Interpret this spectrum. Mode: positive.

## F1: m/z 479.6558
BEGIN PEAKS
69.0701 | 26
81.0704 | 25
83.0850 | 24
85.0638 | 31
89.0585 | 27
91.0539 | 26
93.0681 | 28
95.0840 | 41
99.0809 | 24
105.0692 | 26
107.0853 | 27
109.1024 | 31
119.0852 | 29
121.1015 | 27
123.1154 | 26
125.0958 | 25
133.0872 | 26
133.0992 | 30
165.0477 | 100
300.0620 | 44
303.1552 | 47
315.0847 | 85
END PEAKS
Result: Small ions: 125.0958 C8H13O+, 121.1015 C9H13+, 119.0852 C9H11+, 107.0853 C8H11+, 99.0809 C6H11O+, 91.0539 C7H7+, 81.0704 C6H9+, 69.0701 C5H9+. Formula: undetermined. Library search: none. tR 641 s.

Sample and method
Study organism: Water
Preparation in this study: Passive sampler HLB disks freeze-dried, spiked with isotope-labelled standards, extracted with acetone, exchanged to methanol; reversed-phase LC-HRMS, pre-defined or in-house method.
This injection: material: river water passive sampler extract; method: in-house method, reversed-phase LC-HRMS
